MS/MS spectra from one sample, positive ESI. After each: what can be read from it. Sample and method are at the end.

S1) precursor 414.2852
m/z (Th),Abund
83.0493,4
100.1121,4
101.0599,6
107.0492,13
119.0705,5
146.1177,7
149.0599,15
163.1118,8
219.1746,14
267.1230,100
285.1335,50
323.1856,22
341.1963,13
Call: Ion formula C22H40NO6+; adduct and structure open. Much of the strong signal is not assigned to this ion. RT = 9.5 min

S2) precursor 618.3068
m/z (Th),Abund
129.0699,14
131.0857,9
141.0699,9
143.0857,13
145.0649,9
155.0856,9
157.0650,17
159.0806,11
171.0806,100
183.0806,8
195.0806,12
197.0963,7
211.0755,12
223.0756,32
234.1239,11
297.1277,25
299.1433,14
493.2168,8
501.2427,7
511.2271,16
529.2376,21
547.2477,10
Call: C36H44NO8+; most likely C36H40O8 as [M+NH4]+. No structure assigned. (p = 0.80). RT = 9.5 min.
Fragment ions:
129.0699: C10H9+
131.0857: C10H11+
141.0699: C11H9+
143.0857: C11H11+
145.0649: C10H9O+
155.0856: C12H11+
157.0650: C11H9O+
159.0806: C11H11O+
171.0806: C12H11O+
183.0806: C13H11O+
195.0806: C14H11O+
197.0963: C14H13O+
211.0755: C14H11O2+
223.0756: C15H11O2+
297.1277: C22H17O+
299.1433: C22H19O+
501.2427: C35H33O3+
529.2376: C36H33O4+
547.2477: C36H35O5+

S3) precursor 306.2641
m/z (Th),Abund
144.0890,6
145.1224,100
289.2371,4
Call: Best ion formula, uncertain: C16H36NO4+. (p = 0.67). RT = 9.5 min.
Fragment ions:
145.1224: C8H17O2+
289.2371: C16H33O4+

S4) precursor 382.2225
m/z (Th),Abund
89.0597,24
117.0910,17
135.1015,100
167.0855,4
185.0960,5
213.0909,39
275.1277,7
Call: C20H32NO6+; most likely C20H28O6 as [M+NH4]+. No structure assigned. (p = 0.88). RT = 9.5 min.
Fragment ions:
89.0597: C4H9O2+
117.0910: C6H13O2+
135.1015: C6H15O3+
167.0855: C13H11+
185.0960: C13H13O+

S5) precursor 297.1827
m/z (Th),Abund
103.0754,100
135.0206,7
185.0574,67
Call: Formula candidates: C13H30O5P+ (score 0.31, explains 100%). By mass alone: 103.0754 C5H11O2+. RT = 9.5 min

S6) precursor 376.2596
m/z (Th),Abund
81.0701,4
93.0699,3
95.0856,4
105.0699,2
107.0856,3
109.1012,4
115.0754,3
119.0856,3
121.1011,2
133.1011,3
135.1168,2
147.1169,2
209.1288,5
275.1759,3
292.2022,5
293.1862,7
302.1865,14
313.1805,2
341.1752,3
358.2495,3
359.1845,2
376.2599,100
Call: Best ion formula, uncertain: C21H34N3O3+. This scan alone may not settle the call. (p = 0.81). RT = 9.6 min.
Fragment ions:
81.0701: C6H9+
93.0699: C7H9+
95.0856: C7H11+
105.0699: C8H9+
107.0856: C8H11+
109.1012: C8H13+
115.0754: C6H11O2+
119.0856: C9H11+
121.1011: C9H13+
133.1011: C10H13+
135.1168: C10H15+
147.1169: C11H15+
209.1288: C11H17N2O2+
275.1759: C16H23N2O2+
292.2022: C16H26N3O2+
293.1862: C16H25N2O3+
302.1865: C17H24N3O2+
358.2495: C21H32N3O2+
376.2599: precursor

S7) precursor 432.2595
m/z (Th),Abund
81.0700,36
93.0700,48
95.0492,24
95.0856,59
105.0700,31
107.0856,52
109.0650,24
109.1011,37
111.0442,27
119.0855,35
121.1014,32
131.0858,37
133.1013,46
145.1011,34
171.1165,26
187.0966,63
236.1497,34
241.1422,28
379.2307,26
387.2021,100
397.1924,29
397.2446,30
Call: Best ion formula, uncertain: C21H38NO8+. (p = 0.84). RT = 9.6 min.
Fragment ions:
81.0700: C6H9+
93.0700: C7H9+
95.0492: C6H7O+
95.0856: C7H11+
105.0700: C8H9+
107.0856: C8H11+
109.0650: C7H9O+
109.1011: C8H13+
111.0442: C6H7O2+
119.0855: C9H11+
121.1014: C9H13+
131.0858: C10H11+
133.1013: C10H13+
145.1011: C11H13+
171.1165: C13H15+
187.0966: C9H15O4+
236.1497: C10H22NO5+
387.2021: C19H31O8+

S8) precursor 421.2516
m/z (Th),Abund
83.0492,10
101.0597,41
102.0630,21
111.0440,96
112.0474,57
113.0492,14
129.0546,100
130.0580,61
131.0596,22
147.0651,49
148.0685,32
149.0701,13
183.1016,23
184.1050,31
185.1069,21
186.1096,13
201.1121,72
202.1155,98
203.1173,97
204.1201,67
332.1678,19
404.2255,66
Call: Probably not a sample metabolite as such: magnesium adduct ion, MgC18H39NO8+. (p = 0.69). RT = 9.6 min

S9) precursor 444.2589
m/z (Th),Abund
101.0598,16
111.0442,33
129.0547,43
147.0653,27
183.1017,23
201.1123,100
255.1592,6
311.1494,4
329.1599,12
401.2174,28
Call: Best ion formula, uncertain: C22H38NO8+. Another ion of the same compound would help confirm this. (p = 0.67). RT = 9.6 min.
Fragment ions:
101.0598: C5H9O2+
111.0442: C6H7O2+
129.0547: C6H9O3+
147.0653: C6H11O4+
183.1017: C10H15O3+
201.1123: C10H17O4+
255.1592: C14H23O4+
311.1494: C16H23O6+
329.1599: C16H25O7+
401.2174: C20H33O8+

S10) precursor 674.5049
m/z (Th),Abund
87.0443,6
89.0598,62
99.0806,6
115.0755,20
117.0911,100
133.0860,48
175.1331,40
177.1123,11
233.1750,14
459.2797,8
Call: Tentatively PPG (11), CC(O)COC(C)COC(C)COC(C)COC(C)COC(C)COC(C)COC(C)COC(C)COC(C)COC(C)CO (C33H68O12, [M+NH4]+). Likely class: Organooxygen compounds. (p = 0.67). RT = 9.7 min.
Fragment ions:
87.0443: C4H7O2+
89.0598: C4H9O2+
99.0806: C6H11O+
115.0755: C6H11O2+
117.0911: C6H13O2+
133.0860: C6H13O3+
175.1331: C9H19O3+
177.1123: C8H17O4+
233.1750: C12H25O4+
459.2797: C20H43O11+
Ranked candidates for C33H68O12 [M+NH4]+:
PPG (11), CC(O)COC(C)COC(C)COC(C)COC(C)COC(C)COC(C)COC(C)COC(C)COC(C)COC(C)CO (0.67)
not listed (0.33)

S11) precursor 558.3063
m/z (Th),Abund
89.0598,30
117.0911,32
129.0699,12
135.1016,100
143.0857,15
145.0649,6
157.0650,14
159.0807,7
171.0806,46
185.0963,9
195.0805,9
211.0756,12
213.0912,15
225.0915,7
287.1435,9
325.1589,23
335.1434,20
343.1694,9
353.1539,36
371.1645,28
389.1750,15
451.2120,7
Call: By mass alone: 143.0857 C11H11+, 135.1016 C6H15O3+, 129.0699 C10H9+, 117.0911 C6H13O2+, 89.0598 C4H9O2+. Possible markers: 89.0598 (polyethylene glycol unit). RT = 9.7 min

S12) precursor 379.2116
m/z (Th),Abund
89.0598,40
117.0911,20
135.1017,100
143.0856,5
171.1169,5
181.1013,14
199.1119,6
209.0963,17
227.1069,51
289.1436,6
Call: C21H31O6+; most likely C21H30O6 as [M+H]+. No structure assigned. (p = 0.72). RT = 9.7 min.
Fragment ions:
117.0911: C6H13O2+
135.1017: C6H15O3+
143.0856: C11H11+
171.1169: C13H15+
181.1013: C14H13+
199.1119: C14H15O+
289.1436: C17H21O4+

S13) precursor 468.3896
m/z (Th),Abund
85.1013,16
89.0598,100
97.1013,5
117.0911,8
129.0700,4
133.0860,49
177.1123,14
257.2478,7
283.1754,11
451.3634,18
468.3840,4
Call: C24H54NO7+; most likely C24H50O7 as [M+NH4]+. No structure assigned. Likely class: Organooxygen compounds. (p = 0.80). RT = 9.7 min.
Fragment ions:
85.1013: C6H13+
97.1013: C7H13+
117.0911: C6H13O2+
129.0700: C10H9+
257.2478: C16H33O2+
283.1754: C12H27O7+
451.3634: C24H51O7+
Ranked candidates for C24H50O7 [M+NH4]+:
Hexaethylene glycol monododecyl ether, CCCCCCCCCCCCOCCOCCOCCOCCOCCOCCO (0.38)
CCCCCCCCCCC(C)OCCOCCOCCOCCOCCOCCO (in silico) (0.05)
not listed (0.57)

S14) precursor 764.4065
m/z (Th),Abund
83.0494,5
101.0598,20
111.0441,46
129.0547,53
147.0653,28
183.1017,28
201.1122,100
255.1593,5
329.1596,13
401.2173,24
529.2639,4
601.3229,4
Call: C36H62NO16+; most likely C36H58O16 as [M+NH4]+. No structure assigned. (p = 0.83). RT = 9.8 min.
Fragment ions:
83.0494: C5H7O+
101.0598: C5H9O2+
111.0441: C6H7O2+
129.0547: C6H9O3+
147.0653: C6H11O4+
183.1017: C10H15O3+
201.1122: C10H17O4+
255.1593: C14H23O4+
329.1596: C16H25O7+
401.2173: C20H33O8+
529.2639: C26H41O11+
601.3229: C30H49O12+
Ranked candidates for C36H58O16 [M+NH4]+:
O=C(O)CCCCC(=O)OCCCCOC(=O)CCCCC(=O)OCCCCOC(=O)CCCCC(=O)OCCCCOC(=O)CCCCC(=O)O (in silico) (0.16)
not listed (0.84)

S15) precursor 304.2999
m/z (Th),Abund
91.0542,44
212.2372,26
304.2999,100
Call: Benzododecinium, CCCCCCCCCCCC[N+](C)(C)Cc1ccccc1 or a close isomer (C21H38N, [M]+). Likely class: Benzene and substituted derivatives. (p = 0.97). RT = 9.8 min.
Fragment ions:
91.0542: C7H7+
212.2372: C14H30N+
304.2999: precursor
Ranked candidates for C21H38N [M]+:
Benzododecinium, CCCCCCCCCCCC[N+](C)(C)Cc1ccccc1 (0.97)
not listed (0.03)

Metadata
Source given for the study: environmental samples
Acquired on: Q Exactive
Study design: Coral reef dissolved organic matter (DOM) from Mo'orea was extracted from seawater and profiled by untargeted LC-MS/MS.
Material: seawater DOM (PPL extract)
Setting: coral reef, Mo'orea
Method: Q Exactive LC-MS/MS, PPL extract
Title: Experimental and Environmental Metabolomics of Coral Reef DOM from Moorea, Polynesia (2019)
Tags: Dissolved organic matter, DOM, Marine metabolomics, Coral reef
